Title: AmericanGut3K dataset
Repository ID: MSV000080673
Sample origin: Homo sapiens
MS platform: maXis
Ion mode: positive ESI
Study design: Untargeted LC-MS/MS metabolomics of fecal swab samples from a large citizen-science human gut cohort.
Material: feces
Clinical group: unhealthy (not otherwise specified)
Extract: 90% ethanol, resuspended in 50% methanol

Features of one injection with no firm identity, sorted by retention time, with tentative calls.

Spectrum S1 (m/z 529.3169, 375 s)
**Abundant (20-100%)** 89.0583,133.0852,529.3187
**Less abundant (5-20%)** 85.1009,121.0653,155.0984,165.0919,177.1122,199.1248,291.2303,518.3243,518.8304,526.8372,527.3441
By mass alone: 121.0653 C8H9O+, 89.0583 C4H9O2+, 85.1009 C6H13+. Commonly read as 89.0583 (polyethylene glycol unit), though other structures fit. Formula: undetermined. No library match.

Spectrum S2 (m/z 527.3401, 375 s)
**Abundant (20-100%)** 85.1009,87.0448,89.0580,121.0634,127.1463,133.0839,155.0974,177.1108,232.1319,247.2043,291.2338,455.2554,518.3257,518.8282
Tentative composition C25H51O11+. A better scan would help confirm this. Much of the strong signal is not assigned to this ion.

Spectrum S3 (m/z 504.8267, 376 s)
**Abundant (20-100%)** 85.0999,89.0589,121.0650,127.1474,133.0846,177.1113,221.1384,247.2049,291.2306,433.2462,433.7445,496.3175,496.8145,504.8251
By mass alone: 127.1474 C9H19+, 121.0650 C8H9O+, 89.0589 C4H9O2+, 85.0999 C6H13+. Commonly read as 89.0589 (polyethylene glycol unit), though other structures fit. Formula: undetermined. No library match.

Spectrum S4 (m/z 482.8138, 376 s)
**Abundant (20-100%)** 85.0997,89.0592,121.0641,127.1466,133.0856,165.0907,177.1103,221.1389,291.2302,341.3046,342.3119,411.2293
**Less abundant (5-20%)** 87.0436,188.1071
By mass alone: 127.1466 C9H19+, 89.0592 C4H9O2+, 87.0436 C4H7O2+, 85.0997 C6H13+. Commonly read as 89.0592 (polyethylene glycol unit), though other structures fit. Formula: undetermined. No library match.

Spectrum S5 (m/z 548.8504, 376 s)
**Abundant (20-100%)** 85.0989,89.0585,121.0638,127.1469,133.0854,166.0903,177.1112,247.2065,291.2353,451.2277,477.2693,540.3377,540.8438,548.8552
By mass alone: 127.1469 C9H19+, 89.0585 C4H9O2+. Commonly read as 89.0585 (polyethylene glycol unit), though other structures fit. Formula: undetermined. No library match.

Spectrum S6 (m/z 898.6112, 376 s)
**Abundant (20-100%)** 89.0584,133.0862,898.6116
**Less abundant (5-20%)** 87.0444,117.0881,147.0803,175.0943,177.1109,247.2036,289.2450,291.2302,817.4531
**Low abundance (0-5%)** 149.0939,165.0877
C45H88NO16+; most likely C45H84O16 as [M+NH4]+. No structure assigned. (p = 0.74).
Candidates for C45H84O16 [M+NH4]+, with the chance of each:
- CCCCCCCCCc1ccc(OCCOCCOCCOCCOCCOCCOCCOCCOCCOCCOCCOCCOCCOCCOCCO)cc1, p=0.19
- CCCCCCC(C)(C)c1ccc(OCCOCCOCCOCCOCCOCCOCCOCCOCCOCCOCCOCCOCCOCCOCCO)cc1, p=0.11
- not listed, p=0.70
Annotated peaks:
- 87.0444: C4H7O2+
- 89.0584: C4H9O2+
- 133.0862: C6H13O3+
- 147.0803: C10H11O+
- 175.0943: C8H15O4+
- 177.1109: C8H17O4+
- 247.2036: C17H27O+
- 291.2302: C19H31O2+
- 898.6116: C45H88NO16+ (precursor)

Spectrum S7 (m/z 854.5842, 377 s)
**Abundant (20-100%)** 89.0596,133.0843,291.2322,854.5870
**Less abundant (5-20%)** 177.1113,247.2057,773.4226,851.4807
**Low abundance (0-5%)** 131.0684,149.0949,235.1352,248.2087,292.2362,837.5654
By mass alone: 89.0596 C4H9O2+. Commonly read as 89.0596 (polyethylene glycol unit), though other structures fit. Formula: undetermined. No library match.

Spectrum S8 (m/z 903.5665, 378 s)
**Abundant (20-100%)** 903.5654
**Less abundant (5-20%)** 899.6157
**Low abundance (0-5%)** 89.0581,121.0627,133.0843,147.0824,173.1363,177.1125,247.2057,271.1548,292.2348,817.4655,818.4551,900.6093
Tentative composition C45H84NaO16+. Another ion of the same compound would help confirm this.

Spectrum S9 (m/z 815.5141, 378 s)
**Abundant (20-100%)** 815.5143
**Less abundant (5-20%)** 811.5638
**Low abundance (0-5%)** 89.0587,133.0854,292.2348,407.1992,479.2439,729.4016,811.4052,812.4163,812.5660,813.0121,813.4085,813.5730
Tentative composition C41H76NaO14+. Another ion of the same compound would help confirm this.

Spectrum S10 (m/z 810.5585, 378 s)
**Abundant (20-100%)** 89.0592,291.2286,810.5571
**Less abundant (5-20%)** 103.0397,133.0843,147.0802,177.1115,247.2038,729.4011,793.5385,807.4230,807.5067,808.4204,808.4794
C41H80NO14+; most likely C41H76O14 as [M+NH4]+. No structure assigned. A better scan would help confirm this. (p = 0.70).
Candidates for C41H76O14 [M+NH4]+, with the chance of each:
- CCCCCCCCCc1ccc(OCCOCCOCCOCCOCCOCCOCCOCCOCCOCCOCCOCCOCCO)cc1, p=0.24
- not listed, p=0.76
Annotated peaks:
- 89.0592: C4H9O2+
- 133.0843: C6H13O3+
- 147.0802: C10H11O+
- 177.1115: C8H17O4+
- 247.2038: C17H27O+
- 291.2286: C19H31O2+
- 810.5571: C41H80NO14+ (precursor)

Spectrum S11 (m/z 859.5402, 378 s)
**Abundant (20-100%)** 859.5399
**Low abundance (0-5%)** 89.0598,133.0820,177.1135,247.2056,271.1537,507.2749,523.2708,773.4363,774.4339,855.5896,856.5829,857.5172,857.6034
Tentative composition C43H80NaO15+. A better scan would help confirm this.

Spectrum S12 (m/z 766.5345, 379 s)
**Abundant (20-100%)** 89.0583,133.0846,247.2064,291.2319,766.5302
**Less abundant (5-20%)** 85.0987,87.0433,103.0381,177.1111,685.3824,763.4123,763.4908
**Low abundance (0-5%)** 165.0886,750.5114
Tentative composition C39H76NO13+. (p = 0.59).
Candidates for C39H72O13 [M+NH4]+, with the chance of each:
- CCCCCCCCCc1ccc(OCCOCCOCCOCCOCCOCCOCCOCCOCCOCCOCCOCCO)cc1, p=0.48
- not listed, p=0.52
Annotated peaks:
- 87.0433: C4H7O2+
- 89.0583: C4H9O2+
- 103.0381: C4H7O3+
- 133.0846: C6H13O3+
- 177.1111: C8H17O4+
- 291.2319: C19H31O2+
- 766.5302: C39H76NO13+ (precursor)

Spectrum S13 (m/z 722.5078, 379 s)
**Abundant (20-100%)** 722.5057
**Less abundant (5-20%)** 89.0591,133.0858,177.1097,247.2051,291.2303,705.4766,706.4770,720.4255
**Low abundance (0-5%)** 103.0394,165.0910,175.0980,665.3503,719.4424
Tentative composition C37H72NO12+. (p = 0.76).
Annotated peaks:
- 89.0591: C4H9O2+
- 103.0394: C4H7O3+
- 133.0858: C6H13O3+
- 165.0910: C10H13O2+
- 175.0980: C11H13NO+•
- 247.2051: C17H27O+
- 291.2303: C19H31O2+
- 705.4766: C37H69O12+ (loss of NH3)

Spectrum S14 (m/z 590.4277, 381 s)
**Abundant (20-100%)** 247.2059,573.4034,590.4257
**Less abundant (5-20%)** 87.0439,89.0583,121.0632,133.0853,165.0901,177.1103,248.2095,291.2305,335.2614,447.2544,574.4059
Tentative composition C31H60NO9+. (p = 0.79).
Annotated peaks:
- 87.0439: C4H7O2+
- 121.0632: C8H9O+
- 165.0901: C10H13O2+
- 247.2059: C17H27O+
- 291.2305: C19H31O2+
- 447.2544: C22H39O9+ (loss of C9H21N)
- 590.4257: C31H60NO9+ (precursor)

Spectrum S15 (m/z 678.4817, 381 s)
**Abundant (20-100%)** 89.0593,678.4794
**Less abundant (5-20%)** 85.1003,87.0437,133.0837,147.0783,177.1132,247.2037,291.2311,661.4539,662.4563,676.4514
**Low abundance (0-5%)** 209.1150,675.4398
Tentative composition C35H68NO11+. (p = 0.78).
Annotated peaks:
- 85.1003: C6H13+
- 87.0437: C4H7O2+
- 89.0593: C4H9O2+
- 177.1132: C11H15NO+•
- 209.1150: C12H17O3+
- 247.2037: C17H27O+
- 291.2311: C19H31O2+
- 678.4794: C35H68NO11+ (precursor)

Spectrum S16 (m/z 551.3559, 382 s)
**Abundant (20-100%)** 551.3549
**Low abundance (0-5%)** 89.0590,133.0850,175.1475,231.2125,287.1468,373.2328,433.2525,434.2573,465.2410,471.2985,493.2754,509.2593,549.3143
Tentative composition C29H52NaO8+. Another ion of the same compound would help confirm this. (p = 0.75).
Annotated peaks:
- 175.1475: C13H19+
- 373.2328: C21H34NaO4+ (loss of C8H18O4)
- 433.2525: C23H38NaO6+ (loss of C6H14O2)
- 465.2410: C23H38NaO8+ (loss of C6H14)
- 493.2754: C25H42NaO8+ (loss of C4H10)
- 551.3549: C29H52NaO8+ (precursor)

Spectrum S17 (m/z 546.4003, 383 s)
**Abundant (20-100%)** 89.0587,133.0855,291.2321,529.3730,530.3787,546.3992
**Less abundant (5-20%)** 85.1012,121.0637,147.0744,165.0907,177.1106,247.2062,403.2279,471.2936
[M+NH4]+ of C29H52O8; a weak lead is CCCCCCCCCc1ccc(OCCOCCOCCOCCOCCOCCOCCO)cc1 or something close to it. (p = 0.52).
Candidates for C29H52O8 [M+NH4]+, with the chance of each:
- CCCCCCC(C)(C)c1ccc(OCCOCCOCCOCCOCCOCCOCCO)cc1, p=0.21
- CCCCCCCCCc1ccc(OCCOCCOCCOCCOCCOCCOCCO)cc1, p=0.12
- not listed, p=0.67
Annotated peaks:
- 85.1012: C6H13+
- 121.0637: C8H9O+
- 165.0907: C10H13O2+
- 247.2062: C17H27O+
- 291.2321: C19H31O2+
- 403.2279: C20H35O8+ (loss of C9H21N)
- 529.3730: C29H53O8+ (loss of NH3)
- 546.3992: C29H56NO8+ (precursor)

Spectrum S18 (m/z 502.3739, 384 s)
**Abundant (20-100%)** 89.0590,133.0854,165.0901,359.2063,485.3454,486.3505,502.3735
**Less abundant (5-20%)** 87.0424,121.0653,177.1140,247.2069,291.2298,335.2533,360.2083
C27H52NO7+; most likely C27H48O7 as [M+NH4]+. No structure assigned. (p = 0.86).
Candidates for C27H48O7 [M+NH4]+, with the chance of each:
- CCCCCCC(C)(C)c1ccc(OCCOCCOCCOCCOCCOCCO)cc1, p=0.13
- CCCCCCCCCc1ccc(OCCOCCOCCOCCOCCOCCO)cc1, p=0.12
- not listed, p=0.75
Annotated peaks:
- 87.0424: C4H7O2+
- 121.0653: C8H9O+
- 165.0901: C10H13O2+
- 359.2063: C18H31O7+ (loss of C9H21N)
- 485.3454: C27H49O7+ (loss of NH3)
- 502.3735: C27H52NO7+ (precursor)

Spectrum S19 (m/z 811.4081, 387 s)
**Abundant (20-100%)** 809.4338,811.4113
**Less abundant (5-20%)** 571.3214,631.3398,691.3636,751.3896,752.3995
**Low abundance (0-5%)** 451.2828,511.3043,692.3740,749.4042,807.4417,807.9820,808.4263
Tentative composition C41H63O16+. A better scan would help confirm this. (p = 0.75).
Candidates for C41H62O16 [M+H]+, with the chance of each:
- CCOCC1C2(C)CCC3C(C)(C(OC(C)=O)C(OC(C)=O)C4(C)C3(O)CC(C)C3OC34C(=O)OC)C2C(OC(C)=O)C(OC(C)=O)C1(COC)C(C)OC(C)=O, p=0.10
- CCOCC1(C(C)OC(C)=O)C(OC(C)=O)C(OC(C)=O)C2C(C)(CCC3C2(C)C(OC(C)=O)C(OC(C)=O)C2(C)C3(O)CC(C)C3OC32C(=O)OC)C1COC, p=0.08
- not listed, p=0.82
Annotated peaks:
- 451.2828: C29H39O4+
- 511.3043: C31H43O6+
- 571.3214: C33H47O8+
- 631.3398: C35H51O10+ (loss of C6H12O6)
- 691.3636: C37H55O12+ (loss of C4H8O4)
- 692.3740: C37H56O12+•
- 749.4042: C40H61O13+ (loss of CH2O3)
- 751.3896: C39H59O14+ (loss of C2H4O2)
- 752.3995: C39H60O14+•
- 811.4113: C41H63O16+ (precursor)

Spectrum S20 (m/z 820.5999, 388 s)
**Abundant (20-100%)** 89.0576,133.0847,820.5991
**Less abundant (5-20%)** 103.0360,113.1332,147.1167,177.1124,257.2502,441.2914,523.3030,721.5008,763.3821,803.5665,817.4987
Tentative composition C40H86NO15+.

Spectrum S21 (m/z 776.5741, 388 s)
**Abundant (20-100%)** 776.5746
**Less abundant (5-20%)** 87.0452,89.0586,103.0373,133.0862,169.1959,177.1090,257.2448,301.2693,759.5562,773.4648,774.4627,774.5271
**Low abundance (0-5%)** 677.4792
Tentative composition C38H82NO14+.

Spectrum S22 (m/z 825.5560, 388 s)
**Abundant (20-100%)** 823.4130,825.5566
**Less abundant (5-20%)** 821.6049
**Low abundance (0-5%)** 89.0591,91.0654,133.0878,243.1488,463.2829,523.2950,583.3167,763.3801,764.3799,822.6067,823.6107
Tentative composition C40H82NaO15+. Another ion of the same compound would help confirm this.

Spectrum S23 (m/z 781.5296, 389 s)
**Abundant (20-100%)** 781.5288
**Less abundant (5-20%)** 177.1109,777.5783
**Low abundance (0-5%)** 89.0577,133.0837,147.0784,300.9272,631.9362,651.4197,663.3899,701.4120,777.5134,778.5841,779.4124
Tentative composition C38H78NaO14+. Another ion of the same compound would help confirm this.

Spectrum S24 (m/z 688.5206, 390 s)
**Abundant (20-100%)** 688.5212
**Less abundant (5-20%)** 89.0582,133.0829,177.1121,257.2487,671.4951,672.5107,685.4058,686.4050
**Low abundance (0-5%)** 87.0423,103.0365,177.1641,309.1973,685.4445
C34H74NO12+; most likely C34H70O12 as [M+NH4]+. No structure assigned.

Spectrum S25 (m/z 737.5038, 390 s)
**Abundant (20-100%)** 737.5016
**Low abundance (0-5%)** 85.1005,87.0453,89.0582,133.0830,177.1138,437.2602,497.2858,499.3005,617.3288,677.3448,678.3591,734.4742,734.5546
Tentative composition C36H74NaO13+. Another ion of the same compound would help confirm this.

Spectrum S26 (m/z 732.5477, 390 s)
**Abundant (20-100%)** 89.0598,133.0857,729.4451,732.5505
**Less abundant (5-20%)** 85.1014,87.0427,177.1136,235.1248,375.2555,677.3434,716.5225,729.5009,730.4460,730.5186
By mass alone: 89.0598 C4H9O2+, 87.0427 C4H7O2+, 85.1014 C6H13+. Commonly read as 89.0598 (polyethylene glycol unit), though other structures fit. Formula: undetermined. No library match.

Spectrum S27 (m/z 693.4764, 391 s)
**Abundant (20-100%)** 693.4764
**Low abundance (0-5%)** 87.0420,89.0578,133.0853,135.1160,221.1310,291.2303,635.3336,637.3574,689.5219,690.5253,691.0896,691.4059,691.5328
Tentative composition C36H69O12+. A better scan would help confirm this.

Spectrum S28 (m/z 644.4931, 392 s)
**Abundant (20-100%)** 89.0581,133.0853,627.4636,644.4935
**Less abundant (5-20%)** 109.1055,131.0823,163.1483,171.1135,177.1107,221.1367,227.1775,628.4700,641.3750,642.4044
[M+NH4]+ of C32H66O11; a weak lead is CCCCCCCCCCCCOCCOCCOCCOCCOCCOCCOCCOCCOCCOCCO or something close to it. (p = 0.69).
Candidates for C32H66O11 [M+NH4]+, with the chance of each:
- CCCCCCCCCCCCOCCOCCOCCOCCOCCOCCOCCOCCOCCOCCO, p=0.69
- not listed, p=0.31
Annotated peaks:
- 89.0581: C4H9O2+
- 133.0853: C6H13O3+
- 163.1483: C12H19+
- 177.1107: C8H17O4+
- 221.1367: C10H21O5+
- 227.1775: C17H23+
- 627.4636: C32H67O11+ (loss of NH3)
- 644.4935: C32H70NO11+ (precursor)

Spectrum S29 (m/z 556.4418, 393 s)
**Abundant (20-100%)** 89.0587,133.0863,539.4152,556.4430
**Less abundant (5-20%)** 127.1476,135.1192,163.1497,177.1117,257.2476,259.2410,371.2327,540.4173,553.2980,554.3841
[M+NH4]+ of C28H58O9; a weak lead is Octaethylene glycol monododecyl ether, CCCCCCCCCCCCOCCOCCOCCOCCOCCOCCOCCOCCO or something close to it. (p = 0.57).
Candidates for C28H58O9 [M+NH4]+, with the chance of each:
- Octaethylene glycol monododecyl ether, CCCCCCCCCCCCOCCOCCOCCOCCOCCOCCOCCOCCO, p=0.57
- not listed, p=0.43
Annotated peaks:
- 89.0587: C4H9O2+
- 127.1476: C9H19+
- 133.0863: C6H13O3+
- 177.1117: C8H17O4+
- 257.2476: C16H33O2+
- 259.2410: C19H31+
- 539.4152: C28H59O9+ (loss of NH3)
- 556.4430: C28H62NO9+ (precursor)
